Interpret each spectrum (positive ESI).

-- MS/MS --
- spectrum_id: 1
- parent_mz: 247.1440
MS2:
81.0706 (6) [C6H9+]
95.0855 (5) [C7H11+]
97.0628 (5)
115.0562 (6)
118.0645 (33) [C8H8N+]
119.0842 (6)
123.0823 (9)
124.0864 (8)
139.0054 (7)
143.0736 (14) [C10H9N+•]
144.0803 (34) [C10H10N+]
146.0612 (100) [C9H8NO+]
147.0651 (9)
170.0583 (10)
188.0716 (33) [C11H10NO2+]
189.0726 (5)
Call: Tentative composition C14H19N2O2+. The call may need more than this one scan. Observed at 87 s.

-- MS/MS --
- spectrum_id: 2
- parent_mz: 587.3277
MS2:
87.0443 (37) [C4H7O2+]
89.0604 (50) [C4H9O2+]
90.0651 (11)
99.0444 (19) [C5H7O2+]
111.0441 (35) [C6H7O2+]
113.0597 (8) [C6H9O2+]
125.0621 (18)
129.0560 (8)
131.0699 (9) [C6H11O3+]
133.0863 (100) [C6H13O3+]
134.0900 (7)
137.0595 (12)
155.0702 (41) [C8H11O3+]
156.0713 (9)
173.0824 (13)
175.0962 (7) [C8H15O4+]
177.1106 (42)
195.1228 (13) [C8H19O5+]
199.0973 (11) [C10H15O4+]
239.1533 (8)
243.1245 (8)
261.1336 (10) [C12H21O6+]
287.1493 (13) [C14H23O6+]
331.1751 (8)
341.1569 (8)
543.3042 (7)
558.0139 (12)
587.3249 (11) [precursor]
Call: Tentative composition C26H51O14+. Observed at 229 s.

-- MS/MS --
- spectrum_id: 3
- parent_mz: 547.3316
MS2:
80.9448 (6)
87.0432 (15)
89.0597 (94) [C4H9O2+]
90.0637 (7)
117.0900 (5)
131.0693 (5)
133.0863 (100) [C6H13O3+]
134.0909 (12)
139.0039 (6)
153.0227 (5)
175.0983 (14)
177.1121 (39) [C8H17O4+]
181.0844 (6)
193.0807 (5)
195.0997 (7)
197.0789 (10)
255.1223 (5)
265.0834 (6)
271.1163 (5)
279.1187 (6)
294.1369 (5)
329.1538 (6)
Call: Tentative composition C24H51O13+. This ion alone may not settle the call. Observed at 230 s.

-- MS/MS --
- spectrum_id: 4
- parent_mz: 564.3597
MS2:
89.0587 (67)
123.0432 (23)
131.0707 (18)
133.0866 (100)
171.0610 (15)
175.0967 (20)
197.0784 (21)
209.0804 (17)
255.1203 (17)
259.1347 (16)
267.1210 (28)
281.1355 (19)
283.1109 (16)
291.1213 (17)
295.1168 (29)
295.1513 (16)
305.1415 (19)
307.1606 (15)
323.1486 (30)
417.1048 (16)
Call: Composition C24H54NO13+; not identified further. This scan alone may not settle the call. Observed at 232 s.

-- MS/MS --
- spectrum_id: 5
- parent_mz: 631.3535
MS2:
87.0447 (20) [C4H7O2+]
89.0597 (62) [C4H9O2+]
99.0447 (21) [C5H7O2+]
111.0451 (26) [C6H7O2+]
125.0591 (14) [C7H9O2+]
129.0534 (8)
131.0696 (11) [C6H11O3+]
133.0862 (100) [C6H13O3+]
137.0597 (8)
155.0708 (35) [C8H11O3+]
173.0812 (20) [C8H13O4+]
175.0968 (5) [C8H15O4+]
177.1121 (39) [C8H17O4+]
195.1234 (8) [C8H19O5+]
199.0949 (11)
209.0805 (5)
219.1238 (7) [C10H19O5+]
239.1480 (6)
243.1224 (10) [C12H19O5+]
283.1777 (6)
287.1477 (6)
305.1566 (8)
329.1558 (11)
331.1764 (10) [C16H27O7+]
341.1579 (8)
349.1866 (7) [C16H29O8+]
375.2018 (6)
631.3526 (15) [precursor]
Call: Likely formula C28H54O15 ([M+H]+, ion C28H55O15+). Observed at 233 s.
Chance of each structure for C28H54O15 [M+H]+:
5% OCCOCCOCCOCCOCCOCCOC1COC2C(OCCOCCOCCOCCOCCO)COC12 (in silico)
4% O=C(O)CCCCC(=O)OCCOCCOCCOCCOCCOCCOCCOCCOCCOCCOCCO
3% O=C(CCCCC(=O)OCCOCCOCCOCCOCCOCCO)OCCOCCOCCOCCOCCO (in silico)
88% something else

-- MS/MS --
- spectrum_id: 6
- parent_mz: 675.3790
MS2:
87.0441 (17) [C4H7O2+]
89.0600 (96) [C4H9O2+]
99.0444 (15) [C5H7O2+]
109.0304 (7)
111.0454 (9)
112.0490 (6)
123.0410 (12)
125.0604 (8) [C7H9O2+]
129.0535 (7)
133.0845 (100)
137.0594 (6)
155.0698 (42) [C8H11O3+]
173.0810 (11) [C8H13O4+]
175.0964 (13) [C8H15O4+]
177.1120 (29) [C8H17O4+]
178.1164 (9)
191.0751 (6)
209.0767 (18)
217.1072 (10) [C10H17O5+]
239.1506 (10)
243.1221 (12)
287.1493 (15) [C14H23O6+]
305.1638 (6)
331.1741 (11)
341.1557 (11)
345.1493 (9) [C23H21O3+]
357.1513 (11)
673.3290 (7)
Call: Tentative composition C30H59O16+. This scan alone may not settle the call. Observed at 238 s.
Chance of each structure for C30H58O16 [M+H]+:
11% O=C(O)CCCCC(=O)OCCOCCOCCOCCOCCOCCOCCOCCOCCOCCOCCOCCO
3% COC(=O)CCOCCOCCOCCOCCOCCOCCOCCOCCOCCOCCOCCOCCC(=O)OC
86% something else

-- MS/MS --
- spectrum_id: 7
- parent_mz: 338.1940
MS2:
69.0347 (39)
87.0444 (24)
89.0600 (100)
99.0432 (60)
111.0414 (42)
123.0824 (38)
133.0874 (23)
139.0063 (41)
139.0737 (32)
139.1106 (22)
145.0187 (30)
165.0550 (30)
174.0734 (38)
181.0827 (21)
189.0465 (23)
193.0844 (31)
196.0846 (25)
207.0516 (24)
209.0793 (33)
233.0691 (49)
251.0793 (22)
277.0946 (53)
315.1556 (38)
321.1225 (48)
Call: Small ions: 89.0600 C4H9O2+, 87.0444 C4H7O2+. Possible markers: 89.0600 (polyethylene glycol unit). Observed at 239 s.

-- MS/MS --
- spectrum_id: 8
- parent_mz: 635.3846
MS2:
89.0606 (81) [C4H9O2+]
90.0650 (9)
123.0411 (6)
131.0716 (8)
133.0862 (100) [C6H13O3+]
134.0883 (10)
135.0892 (5)
177.1115 (48)
183.0645 (7)
187.1071 (7)
197.0782 (6)
209.0783 (15)
221.1382 (5) [C10H21O5+]
267.1223 (7) [C14H19O5+]
313.1606 (6)
329.1552 (20) [C23H21O2+]
341.1617 (5)
345.1504 (8)
Call: Tentatively HO-PEG14-OH, OCCOCCOCCOCCOCCOCCOCCOCCOCCOCCOCCOCCOCCOCCO (C28H58O15, [M+H]+). Likely class: Organooxygen compounds. Observed at 240 s.
Chance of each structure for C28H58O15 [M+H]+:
64% HO-PEG14-OH, OCCOCCOCCOCCOCCOCCOCCOCCOCCOCCOCCOCCOCCOCCO
36% something else

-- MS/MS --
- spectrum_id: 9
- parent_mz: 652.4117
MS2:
87.0446 (8) [C4H7O2+]
89.0608 (87) [C4H9O2+]
120.0822 (11)
123.0403 (11)
131.0691 (13)
133.0862 (100) [C6H13O3+]
139.0074 (11)
175.0755 (7) [C11H11O2+]
175.1036 (15)
177.1114 (51)
201.0905 (12) [C13H13O2+]
209.0791 (13)
221.1395 (20) [C10H21O5+]
238.0828 (6)
271.1382 (7)
293.1404 (6)
309.1916 (8) [C14H29O7+]
329.1581 (16)
345.1460 (12)
351.1407 (9)
389.1330 (7)
397.1862 (6)
399.1947 (6)
419.1982 (6)
635.3823 (25)
636.3896 (8)
637.3985 (6)
652.4061 (23) [precursor]
Call: Tentatively HO-PEG14-OH, OCCOCCOCCOCCOCCOCCOCCOCCOCCOCCOCCOCCOCCOCCO (C28H58O15, [M+NH4]+). This scan alone may not settle the call. Observed at 240 s.
Chance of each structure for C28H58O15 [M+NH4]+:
65% HO-PEG14-OH, OCCOCCOCCOCCOCCOCCOCCOCCOCCOCCOCCOCCOCCOCCO
35% something else

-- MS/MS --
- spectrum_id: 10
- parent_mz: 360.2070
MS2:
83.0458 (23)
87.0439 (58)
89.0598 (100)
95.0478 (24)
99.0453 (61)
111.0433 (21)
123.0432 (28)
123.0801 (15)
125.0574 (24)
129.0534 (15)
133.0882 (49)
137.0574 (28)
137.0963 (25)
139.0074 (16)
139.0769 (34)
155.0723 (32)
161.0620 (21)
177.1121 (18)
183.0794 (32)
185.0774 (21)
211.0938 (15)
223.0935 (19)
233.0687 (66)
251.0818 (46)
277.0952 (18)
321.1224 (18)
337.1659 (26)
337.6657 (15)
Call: Small ions: 137.0963 C9H13O+, 89.0598 C4H9O2+, 87.0439 C4H7O2+. Possible markers: 89.0598 (polyethylene glycol unit). Observed at 243 s.

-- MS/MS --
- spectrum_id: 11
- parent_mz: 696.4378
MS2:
89.0603 (48) [C4H9O2+ from *CCOCCO]
133.0860 (100) [C6H13O3+ from *CCOCCOCCO]
138.0575 (15)
177.1126 (39) [C8H17O4+ from *CCOCCOCCOCCO]
181.0854 (14)
209.0793 (34)
235.1317 (14)
255.1219 (26)
265.1062 (19)
265.1649 (21) [C12H25O6+ from *CCOCCOCCOCCOCCOCCO]
267.0133 (15) [C11H7O8+]
267.1189 (28)
283.0847 (17) [C16H13NO4+•]
329.1558 (21)
371.1572 (14) [C17H25NO8+•]
401.1946 (15)
409.1971 (17)
419.1896 (14)
622.0312 (19)
679.4014 (24)
696.4387 (27) [precursor]
Call: Likely HO-PEG15-OH, OCCOCCOCCOCCOCCOCCOCCOCCOCCOCCOCCOCCOCCOCCOCCO (C30H62O16, [M+NH4]+). Likely class: Organooxygen compounds. Observed at 246 s.
Chance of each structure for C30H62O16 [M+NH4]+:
73% HO-PEG15-OH, OCCOCCOCCOCCOCCOCCOCCOCCOCCOCCOCCOCCOCCOCCOCCO
27% something else

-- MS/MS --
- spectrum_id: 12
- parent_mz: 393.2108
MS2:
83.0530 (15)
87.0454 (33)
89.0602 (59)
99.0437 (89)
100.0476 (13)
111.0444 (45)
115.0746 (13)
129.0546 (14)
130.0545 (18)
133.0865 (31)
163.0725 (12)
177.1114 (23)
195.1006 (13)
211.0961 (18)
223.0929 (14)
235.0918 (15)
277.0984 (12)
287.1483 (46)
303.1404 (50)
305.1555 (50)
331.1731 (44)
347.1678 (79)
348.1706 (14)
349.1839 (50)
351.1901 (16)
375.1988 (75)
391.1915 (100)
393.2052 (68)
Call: Small ions: 133.0865 C6H13O3+, 129.0546 C6H9O3+, 111.0444 C6H7O2+, 89.0602 C4H9O2+. Possible markers: 133.0865 (polyethylene glycol unit), 89.0602 (polyethylene glycol unit). Observed at 247 s.

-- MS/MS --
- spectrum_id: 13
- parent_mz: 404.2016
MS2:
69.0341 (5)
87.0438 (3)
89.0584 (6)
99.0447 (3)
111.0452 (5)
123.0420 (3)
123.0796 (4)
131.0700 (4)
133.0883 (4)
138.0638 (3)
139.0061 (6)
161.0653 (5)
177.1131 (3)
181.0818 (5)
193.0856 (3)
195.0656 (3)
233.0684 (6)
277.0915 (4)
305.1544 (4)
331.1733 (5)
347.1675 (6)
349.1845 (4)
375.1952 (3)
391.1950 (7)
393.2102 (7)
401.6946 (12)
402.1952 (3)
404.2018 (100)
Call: Small ions: 99.0447 C5H7O2+, 87.0438 C4H7O2+. Observed at 247 s.

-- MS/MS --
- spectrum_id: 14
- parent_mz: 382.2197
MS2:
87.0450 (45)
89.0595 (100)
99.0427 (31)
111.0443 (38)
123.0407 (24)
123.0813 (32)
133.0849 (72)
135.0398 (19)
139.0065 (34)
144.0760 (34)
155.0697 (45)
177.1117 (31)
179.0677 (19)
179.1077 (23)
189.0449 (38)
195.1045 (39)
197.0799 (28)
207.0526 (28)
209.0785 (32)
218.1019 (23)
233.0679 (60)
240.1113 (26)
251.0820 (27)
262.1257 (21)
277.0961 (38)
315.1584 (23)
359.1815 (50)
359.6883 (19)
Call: Small ions: 111.0443 C6H7O2+, 89.0595 C4H9O2+. Possible markers: 89.0595 (polyethylene glycol unit). Observed at 248 s.

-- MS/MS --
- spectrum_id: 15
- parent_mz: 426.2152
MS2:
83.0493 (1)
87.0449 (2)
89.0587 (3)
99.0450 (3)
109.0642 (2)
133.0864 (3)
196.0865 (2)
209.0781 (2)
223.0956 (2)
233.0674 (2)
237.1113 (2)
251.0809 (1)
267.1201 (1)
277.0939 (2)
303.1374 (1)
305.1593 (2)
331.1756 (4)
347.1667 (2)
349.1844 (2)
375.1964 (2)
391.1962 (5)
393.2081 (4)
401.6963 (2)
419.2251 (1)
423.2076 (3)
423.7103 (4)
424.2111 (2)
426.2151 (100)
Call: Small ions: 133.0864 C6H13O3+, 83.0493 C5H7O+. Possible markers: 133.0864 (polyethylene glycol unit). Observed at 249 s.

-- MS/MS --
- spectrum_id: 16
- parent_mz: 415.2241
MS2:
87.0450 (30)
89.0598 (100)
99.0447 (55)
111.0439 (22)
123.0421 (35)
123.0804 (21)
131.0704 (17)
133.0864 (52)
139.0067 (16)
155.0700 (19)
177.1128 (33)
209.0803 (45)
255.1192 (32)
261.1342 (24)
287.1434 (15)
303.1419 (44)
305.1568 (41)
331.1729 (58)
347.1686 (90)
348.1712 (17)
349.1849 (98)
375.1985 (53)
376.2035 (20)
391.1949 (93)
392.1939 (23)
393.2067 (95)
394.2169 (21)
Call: Small ions: 133.0864 C6H13O3+, 131.0704 C6H11O3+, 111.0439 C6H7O2+, 99.0447 C5H7O2+, 89.0598 C4H9O2+. Possible markers: 133.0864 (polyethylene glycol unit), 89.0598 (polyethylene glycol unit). Observed at 250 s.

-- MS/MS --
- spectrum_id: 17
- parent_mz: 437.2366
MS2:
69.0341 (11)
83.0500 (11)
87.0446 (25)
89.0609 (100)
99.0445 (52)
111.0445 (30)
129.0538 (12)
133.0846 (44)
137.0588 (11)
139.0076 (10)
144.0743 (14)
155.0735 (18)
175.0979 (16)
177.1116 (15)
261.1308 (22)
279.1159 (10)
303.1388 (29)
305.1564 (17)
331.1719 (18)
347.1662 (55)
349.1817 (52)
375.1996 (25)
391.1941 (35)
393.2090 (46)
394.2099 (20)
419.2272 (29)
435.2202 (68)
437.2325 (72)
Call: Precursor loses H2O to 419.2272. Small ions: 111.0445 C6H7O2+, 99.0445 C5H7O2+, 87.0446 C4H7O2+, 69.0341 C4H5O+. Observed at 253 s.

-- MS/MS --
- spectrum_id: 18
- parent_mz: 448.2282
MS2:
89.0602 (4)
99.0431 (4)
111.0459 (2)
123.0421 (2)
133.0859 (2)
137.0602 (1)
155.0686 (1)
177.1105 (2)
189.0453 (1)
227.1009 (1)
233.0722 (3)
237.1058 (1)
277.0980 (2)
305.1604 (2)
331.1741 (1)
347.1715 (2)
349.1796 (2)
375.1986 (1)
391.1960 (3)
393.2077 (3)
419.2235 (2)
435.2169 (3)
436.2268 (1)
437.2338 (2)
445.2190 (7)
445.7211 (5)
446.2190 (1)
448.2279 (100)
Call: Small ions: 133.0859 C6H13O3+, 89.0602 C4H9O2+. Possible markers: 133.0859 (polyethylene glycol unit), 89.0602 (polyethylene glycol unit). Observed at 253 s.

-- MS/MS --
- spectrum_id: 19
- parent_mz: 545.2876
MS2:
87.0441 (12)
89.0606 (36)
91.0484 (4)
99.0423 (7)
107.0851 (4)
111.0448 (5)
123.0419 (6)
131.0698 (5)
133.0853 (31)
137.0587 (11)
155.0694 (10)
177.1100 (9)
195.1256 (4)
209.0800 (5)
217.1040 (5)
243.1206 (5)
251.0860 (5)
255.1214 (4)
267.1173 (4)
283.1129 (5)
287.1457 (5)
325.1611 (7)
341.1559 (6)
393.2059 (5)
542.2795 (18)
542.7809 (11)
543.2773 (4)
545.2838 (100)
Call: Small ions: 111.0448 C6H7O2+, 87.0441 C4H7O2+. Observed at 255 s.

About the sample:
Study organism: Homo sapiens
MS platform: maXis
Method: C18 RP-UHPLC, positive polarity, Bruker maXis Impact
Extract: ethanol
Data set: CIAO C18-LC-MS/MS Positive Polarity
